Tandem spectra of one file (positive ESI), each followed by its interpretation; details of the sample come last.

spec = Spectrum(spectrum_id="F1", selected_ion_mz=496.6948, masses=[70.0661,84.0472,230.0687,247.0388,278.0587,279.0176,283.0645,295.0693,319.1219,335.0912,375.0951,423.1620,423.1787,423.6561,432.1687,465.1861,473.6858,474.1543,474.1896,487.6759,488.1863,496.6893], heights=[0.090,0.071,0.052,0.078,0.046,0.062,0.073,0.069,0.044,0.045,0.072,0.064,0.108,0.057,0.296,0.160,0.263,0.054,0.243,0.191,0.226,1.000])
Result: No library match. No formula scored well. By mass alone: 70.0661 C4H8N+. Retention 11.2 min.

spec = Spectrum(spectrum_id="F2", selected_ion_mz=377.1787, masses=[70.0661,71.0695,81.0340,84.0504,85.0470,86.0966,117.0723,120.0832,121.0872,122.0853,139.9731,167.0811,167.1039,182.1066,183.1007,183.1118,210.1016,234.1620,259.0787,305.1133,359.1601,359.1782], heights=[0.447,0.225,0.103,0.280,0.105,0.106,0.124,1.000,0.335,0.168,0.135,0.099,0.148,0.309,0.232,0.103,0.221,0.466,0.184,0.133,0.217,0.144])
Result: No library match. No formula scored well. By mass alone: 86.0966 C5H12N+, 81.0340 C5H5O+, 70.0661 C4H8N+. Retention 10.9 min.

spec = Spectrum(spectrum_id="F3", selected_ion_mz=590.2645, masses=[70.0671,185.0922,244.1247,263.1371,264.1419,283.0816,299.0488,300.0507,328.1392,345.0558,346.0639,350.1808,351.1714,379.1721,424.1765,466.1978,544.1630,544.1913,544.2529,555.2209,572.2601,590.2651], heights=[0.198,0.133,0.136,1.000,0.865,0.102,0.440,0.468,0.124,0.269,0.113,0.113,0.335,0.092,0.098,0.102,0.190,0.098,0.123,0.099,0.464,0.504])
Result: Ion C27H37N6O9+, likely [M+H]+ of C27H36N6O9; structure open. The selected precursor is its M+1 isotope peak. Estimated probability 0.83. Retention 10.8 min.

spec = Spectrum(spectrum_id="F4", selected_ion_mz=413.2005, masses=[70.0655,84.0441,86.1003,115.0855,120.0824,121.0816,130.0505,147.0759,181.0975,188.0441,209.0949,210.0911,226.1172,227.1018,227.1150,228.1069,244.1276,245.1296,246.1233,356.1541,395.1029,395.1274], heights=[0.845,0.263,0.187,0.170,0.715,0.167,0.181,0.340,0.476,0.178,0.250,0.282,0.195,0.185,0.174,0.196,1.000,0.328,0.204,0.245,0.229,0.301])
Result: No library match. No formula scored well. By mass alone: 147.0759 C5H11N2O3+, 130.0505 C5H8NO3+, 84.0441 C4H6NO+, 70.0655 C4H8N+. Retention 10.9 min.

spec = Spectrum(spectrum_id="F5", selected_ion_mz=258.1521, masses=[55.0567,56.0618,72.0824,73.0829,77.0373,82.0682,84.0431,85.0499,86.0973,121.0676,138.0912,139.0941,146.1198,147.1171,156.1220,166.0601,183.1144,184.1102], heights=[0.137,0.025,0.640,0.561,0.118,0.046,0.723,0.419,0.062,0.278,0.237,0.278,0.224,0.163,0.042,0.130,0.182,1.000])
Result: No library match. No formula scored well. By mass alone: 86.0973 C5H12N+. Retention 11.2 min.

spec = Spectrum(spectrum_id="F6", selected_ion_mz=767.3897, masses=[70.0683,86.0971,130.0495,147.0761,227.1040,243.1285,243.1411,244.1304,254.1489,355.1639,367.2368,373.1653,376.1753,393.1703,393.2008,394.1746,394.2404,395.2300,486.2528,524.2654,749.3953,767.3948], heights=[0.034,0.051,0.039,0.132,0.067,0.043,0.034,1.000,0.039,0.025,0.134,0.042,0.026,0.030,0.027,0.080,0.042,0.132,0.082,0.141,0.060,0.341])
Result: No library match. No formula scored well. By mass alone: 147.0761 C5H11N2O3+, 86.0971 C5H12N+. Retention 10.8 min.

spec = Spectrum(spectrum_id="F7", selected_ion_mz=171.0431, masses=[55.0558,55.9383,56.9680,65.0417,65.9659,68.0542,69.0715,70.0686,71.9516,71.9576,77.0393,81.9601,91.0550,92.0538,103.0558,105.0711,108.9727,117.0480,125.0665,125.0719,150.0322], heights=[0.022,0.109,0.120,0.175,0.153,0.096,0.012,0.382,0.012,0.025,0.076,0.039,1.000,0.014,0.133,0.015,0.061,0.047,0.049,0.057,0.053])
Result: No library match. No formula scored well. By mass alone: 91.0550 C7H7+, 77.0393 C6H5+. Retention 10.8 min.

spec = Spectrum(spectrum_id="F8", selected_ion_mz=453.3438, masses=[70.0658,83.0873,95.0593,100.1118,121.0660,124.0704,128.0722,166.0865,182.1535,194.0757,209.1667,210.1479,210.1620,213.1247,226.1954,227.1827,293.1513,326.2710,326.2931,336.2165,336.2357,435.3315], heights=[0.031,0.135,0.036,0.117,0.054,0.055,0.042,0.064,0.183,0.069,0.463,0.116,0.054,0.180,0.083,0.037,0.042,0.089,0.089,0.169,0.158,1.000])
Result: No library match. No formula scored well. By mass alone: 121.0660 C8H9O+, 100.1118 C6H14N+. Retention 11.1 min.

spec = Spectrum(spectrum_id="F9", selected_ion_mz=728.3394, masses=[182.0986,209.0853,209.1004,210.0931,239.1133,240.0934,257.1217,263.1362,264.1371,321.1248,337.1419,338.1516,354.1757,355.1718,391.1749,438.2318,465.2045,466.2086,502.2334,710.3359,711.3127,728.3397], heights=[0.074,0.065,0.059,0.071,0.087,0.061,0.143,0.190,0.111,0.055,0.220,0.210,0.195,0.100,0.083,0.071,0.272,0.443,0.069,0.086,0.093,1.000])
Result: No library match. Formula candidates: C42H50NO10+ (score 0.32, explains 93%). Mass differences fit NH3 to 711.3127. Retention 11.0 min.

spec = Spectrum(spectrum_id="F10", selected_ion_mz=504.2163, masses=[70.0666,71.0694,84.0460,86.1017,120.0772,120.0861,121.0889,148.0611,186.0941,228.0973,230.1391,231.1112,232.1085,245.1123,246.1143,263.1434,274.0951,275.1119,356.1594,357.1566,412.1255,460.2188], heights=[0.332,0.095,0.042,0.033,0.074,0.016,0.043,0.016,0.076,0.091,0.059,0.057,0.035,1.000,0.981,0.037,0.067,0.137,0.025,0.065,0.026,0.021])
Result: Ion C24H31N4O8+, likely [M+H]+ of C24H30N4O8; structure open. The selected precursor is its M+1 isotope peak. Estimated probability 0.89. Retention 10.8 min.

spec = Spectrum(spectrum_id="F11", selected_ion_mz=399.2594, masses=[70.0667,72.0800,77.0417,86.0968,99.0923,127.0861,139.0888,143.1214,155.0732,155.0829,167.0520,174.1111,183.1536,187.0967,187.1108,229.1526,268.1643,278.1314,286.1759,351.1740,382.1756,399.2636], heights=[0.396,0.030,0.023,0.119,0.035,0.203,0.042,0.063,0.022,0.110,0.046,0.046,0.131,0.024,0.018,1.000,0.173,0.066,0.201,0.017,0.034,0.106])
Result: Tentative composition C19H35N4O5+. This spectrum alone may not be enough to confirm it. Retention 11.1 min.

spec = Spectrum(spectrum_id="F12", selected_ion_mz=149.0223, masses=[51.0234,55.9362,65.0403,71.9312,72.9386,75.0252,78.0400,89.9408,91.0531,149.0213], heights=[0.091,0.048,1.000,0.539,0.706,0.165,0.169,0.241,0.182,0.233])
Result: Ion formula C8H5O3+; adduct and structure open. Much of the strong signal is not assigned to this ion. Retention 11.0 min.

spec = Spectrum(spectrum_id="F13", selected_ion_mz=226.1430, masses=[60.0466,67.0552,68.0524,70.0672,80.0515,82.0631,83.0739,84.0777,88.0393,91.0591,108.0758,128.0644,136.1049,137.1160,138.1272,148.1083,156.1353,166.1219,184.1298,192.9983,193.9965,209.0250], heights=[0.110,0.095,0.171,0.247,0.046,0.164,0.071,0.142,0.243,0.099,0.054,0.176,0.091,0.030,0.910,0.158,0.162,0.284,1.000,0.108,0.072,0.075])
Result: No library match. No formula scored well. Mass differences fit C2H4O2 to 166.1219. By mass alone: 88.0393 C3H6NO2+, 67.0552 C5H7+. Retention 11.1 min.

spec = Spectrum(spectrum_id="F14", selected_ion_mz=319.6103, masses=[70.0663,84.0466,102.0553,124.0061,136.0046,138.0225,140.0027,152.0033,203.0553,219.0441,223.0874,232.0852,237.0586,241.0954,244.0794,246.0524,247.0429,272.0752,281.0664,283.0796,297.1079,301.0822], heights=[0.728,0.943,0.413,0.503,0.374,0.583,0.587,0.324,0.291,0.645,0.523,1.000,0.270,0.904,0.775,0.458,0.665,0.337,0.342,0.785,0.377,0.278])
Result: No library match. No formula scored well. By mass alone: 102.0553 C4H8NO2+, 70.0663 C4H8N+. Retention 11.2 min.

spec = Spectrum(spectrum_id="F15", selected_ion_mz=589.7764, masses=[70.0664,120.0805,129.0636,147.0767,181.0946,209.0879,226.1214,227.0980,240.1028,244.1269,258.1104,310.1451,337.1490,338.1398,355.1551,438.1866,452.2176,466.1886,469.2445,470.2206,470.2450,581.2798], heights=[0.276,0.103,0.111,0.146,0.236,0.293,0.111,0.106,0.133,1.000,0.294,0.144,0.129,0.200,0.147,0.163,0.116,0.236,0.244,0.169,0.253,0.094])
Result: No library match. No formula scored well. By mass alone: 120.0805 C8H10N+. Retention 11.2 min.

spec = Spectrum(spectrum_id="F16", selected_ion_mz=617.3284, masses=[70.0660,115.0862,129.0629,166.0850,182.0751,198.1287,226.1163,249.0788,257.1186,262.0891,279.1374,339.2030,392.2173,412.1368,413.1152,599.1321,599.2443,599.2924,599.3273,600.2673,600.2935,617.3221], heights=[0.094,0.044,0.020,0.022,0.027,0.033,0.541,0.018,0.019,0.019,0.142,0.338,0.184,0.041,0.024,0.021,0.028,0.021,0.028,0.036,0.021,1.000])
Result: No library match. No formula scored well. By mass alone: 115.0862 C5H11N2O+, 70.0660 C4H8N+. Retention 10.9 min.

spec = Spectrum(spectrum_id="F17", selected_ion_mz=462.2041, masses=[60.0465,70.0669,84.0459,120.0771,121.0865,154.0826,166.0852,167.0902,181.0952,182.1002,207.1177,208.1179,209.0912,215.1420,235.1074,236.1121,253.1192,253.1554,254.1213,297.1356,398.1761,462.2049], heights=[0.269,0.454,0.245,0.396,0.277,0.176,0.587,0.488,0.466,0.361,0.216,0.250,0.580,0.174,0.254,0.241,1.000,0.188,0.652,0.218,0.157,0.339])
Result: Tentative composition C22H29N4O7+. The selected precursor is its M+1 isotope peak. Estimated probability 0.72. Retention 11.0 min.

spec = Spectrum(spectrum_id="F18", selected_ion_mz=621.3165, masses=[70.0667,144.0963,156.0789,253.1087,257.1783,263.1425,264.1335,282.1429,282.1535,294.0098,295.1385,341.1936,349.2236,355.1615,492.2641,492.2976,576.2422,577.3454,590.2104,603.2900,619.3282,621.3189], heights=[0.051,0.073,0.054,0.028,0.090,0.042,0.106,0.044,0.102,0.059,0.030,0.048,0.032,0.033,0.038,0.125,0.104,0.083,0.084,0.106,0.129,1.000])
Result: Ion C27H46N6NaO9+, likely [M+Na]+ of C27H46N6O9; structure open. Class: Polypeptides. This ion alone may not settle the call. Estimated probability 0.85. Retention 11.0 min.
Peaks: 156.0789 = C9H11NNa+ | 621.3189 = C27H46N6NaO9+ precursor

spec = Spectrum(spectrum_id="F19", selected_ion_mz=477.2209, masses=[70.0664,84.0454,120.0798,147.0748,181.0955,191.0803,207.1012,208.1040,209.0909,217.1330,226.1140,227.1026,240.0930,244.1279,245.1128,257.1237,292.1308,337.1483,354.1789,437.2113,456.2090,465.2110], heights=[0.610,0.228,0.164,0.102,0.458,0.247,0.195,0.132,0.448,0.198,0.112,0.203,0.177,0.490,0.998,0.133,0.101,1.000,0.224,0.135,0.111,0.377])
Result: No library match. No formula scored well. By mass alone: 84.0454 C4H6NO+. Retention 11.2 min.

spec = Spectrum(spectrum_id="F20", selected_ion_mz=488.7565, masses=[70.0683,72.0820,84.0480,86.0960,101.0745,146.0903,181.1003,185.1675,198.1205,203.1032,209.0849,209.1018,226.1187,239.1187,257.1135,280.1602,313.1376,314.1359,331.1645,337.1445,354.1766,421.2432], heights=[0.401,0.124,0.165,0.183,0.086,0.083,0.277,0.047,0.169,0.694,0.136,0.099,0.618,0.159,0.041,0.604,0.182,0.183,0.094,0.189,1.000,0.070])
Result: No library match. No formula scored well. By mass alone: 86.0960 C5H12N+, 72.0820 C4H10N+. Retention 11.1 min.

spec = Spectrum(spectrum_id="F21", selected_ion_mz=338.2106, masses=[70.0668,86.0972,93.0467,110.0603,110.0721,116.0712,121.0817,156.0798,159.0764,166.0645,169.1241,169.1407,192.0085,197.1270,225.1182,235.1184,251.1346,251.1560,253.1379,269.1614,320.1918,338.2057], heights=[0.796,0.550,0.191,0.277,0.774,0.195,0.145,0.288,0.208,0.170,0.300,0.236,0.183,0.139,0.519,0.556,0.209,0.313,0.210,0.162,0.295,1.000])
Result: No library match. No formula scored well. By mass alone: 116.0712 C5H10NO2+, 86.0972 C5H12N+. Retention 11.0 min.

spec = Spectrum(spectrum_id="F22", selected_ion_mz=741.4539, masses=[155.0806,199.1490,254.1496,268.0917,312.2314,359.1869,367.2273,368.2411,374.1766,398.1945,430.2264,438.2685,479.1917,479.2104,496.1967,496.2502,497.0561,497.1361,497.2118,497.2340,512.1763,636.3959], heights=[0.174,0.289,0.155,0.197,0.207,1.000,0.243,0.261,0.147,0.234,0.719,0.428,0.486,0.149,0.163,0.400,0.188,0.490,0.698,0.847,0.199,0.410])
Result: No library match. No formula scored well. Retention 10.8 min.

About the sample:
Source given for the study: vinegar
Acquired on: Agilent 5977B,  TripleTOF5600
Material: commercial vinegar
Title: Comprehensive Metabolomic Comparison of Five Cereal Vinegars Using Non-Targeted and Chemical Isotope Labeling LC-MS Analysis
